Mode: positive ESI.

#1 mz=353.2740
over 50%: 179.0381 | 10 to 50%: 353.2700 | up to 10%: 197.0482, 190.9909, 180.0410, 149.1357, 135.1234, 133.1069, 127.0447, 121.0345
Tentative composition C21H37O4+. A better scan would help confirm this. Much of the strong signal is not assigned to this ion. tR 6.5 min.

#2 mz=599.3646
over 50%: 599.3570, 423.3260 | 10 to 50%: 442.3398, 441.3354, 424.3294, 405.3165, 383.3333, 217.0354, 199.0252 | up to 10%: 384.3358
Ranked ion formulas (unconfirmed): C33H51N4O4S+ (92% of fragment height). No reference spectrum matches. tR 6.6 min.

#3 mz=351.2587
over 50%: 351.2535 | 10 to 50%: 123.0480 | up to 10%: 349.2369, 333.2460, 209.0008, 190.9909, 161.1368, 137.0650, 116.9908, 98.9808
Ranked ion formulas (unconfirmed): C18H39O4S+ (50% of fragment height). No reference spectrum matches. tR 6.7 min.

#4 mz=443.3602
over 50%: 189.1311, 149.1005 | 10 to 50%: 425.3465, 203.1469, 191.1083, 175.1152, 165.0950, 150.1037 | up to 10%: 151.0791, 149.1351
Ranked ion formulas (unconfirmed): C26H51O3S+ (79% of fragment height). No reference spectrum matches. tR 6.8 min.

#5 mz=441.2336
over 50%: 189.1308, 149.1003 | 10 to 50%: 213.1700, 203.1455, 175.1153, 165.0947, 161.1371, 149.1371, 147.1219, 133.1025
Small ions: 133.1025 C10H13+. Ranked ion formulas (unconfirmed): C23H37O6S+ (79% of fragment height). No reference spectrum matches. tR 7.0 min.

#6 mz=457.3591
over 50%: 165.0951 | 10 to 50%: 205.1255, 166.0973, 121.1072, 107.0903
Tentative composition C26H49O6+. A better scan would help confirm this. tR 8.1 min.

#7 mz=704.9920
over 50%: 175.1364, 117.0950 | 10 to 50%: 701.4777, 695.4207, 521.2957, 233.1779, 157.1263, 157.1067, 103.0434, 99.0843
Formula: undetermined. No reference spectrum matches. tR 8.2 min.

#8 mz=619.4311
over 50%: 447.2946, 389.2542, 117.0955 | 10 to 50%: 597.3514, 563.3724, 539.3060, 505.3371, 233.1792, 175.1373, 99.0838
Mass differences fit C4H8 to 563.3724. Formula: undetermined. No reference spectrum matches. tR 8.7 min.

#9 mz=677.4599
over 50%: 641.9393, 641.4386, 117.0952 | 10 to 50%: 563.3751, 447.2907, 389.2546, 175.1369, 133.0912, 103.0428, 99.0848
Mass differences fit 2 H2O to 641.4386. Formula: undetermined. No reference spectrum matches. tR 8.9 min.

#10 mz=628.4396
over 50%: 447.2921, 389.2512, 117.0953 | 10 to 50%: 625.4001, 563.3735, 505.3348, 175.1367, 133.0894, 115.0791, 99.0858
Likely siloxane background ion. A better scan would help confirm this. Confidence 0.93. tR 9.0 min.

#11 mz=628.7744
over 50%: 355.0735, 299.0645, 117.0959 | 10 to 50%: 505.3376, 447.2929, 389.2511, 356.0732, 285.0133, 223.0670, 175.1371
Likely siloxane background ion. Confidence 0.95. tR 9.1 min.

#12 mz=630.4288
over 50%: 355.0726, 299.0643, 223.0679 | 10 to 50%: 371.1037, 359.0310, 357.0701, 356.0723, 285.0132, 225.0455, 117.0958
Likely siloxane background ion. Confidence 0.95. tR 9.1 min.

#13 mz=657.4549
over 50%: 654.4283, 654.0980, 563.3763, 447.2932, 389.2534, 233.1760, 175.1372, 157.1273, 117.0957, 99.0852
Tentative composition C34H66NaO10+. The call may need more than this one scan. Much of the strong signal is not assigned to this ion. tR 9.3 min.

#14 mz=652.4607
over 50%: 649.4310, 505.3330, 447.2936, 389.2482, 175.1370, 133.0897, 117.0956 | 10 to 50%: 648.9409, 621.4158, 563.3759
Mass differences fit CH5N to 621.4158. Formula: undetermined. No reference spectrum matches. tR 9.4 min.

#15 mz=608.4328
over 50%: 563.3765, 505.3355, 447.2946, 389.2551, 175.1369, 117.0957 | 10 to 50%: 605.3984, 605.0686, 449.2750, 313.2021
Mass differences fit C2H7N to 563.3765. Formula: undetermined. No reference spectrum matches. tR 9.6 min.

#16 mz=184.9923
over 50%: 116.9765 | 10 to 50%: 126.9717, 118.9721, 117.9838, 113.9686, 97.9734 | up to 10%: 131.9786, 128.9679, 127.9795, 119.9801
Likely inorganic or metal-containing ion. Confidence 0.80. tR 12.5 min.

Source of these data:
Organism or sample type: Mus musculus
Instrument: impact
Preparation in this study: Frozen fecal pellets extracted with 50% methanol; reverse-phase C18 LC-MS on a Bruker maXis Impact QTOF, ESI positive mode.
Run details: extract: 50% methanol; method: LC-MS C18 positive ESI, maXis Impact; latitude and longitude as deposited: 32.84 N, 117.26 W; treatment: uninfected control; health: healthy; time: day 21 post-infection; material: feces; infection phase: post
Keywords: Chagas, fecal, Trypanosoma cruzi
MassIVE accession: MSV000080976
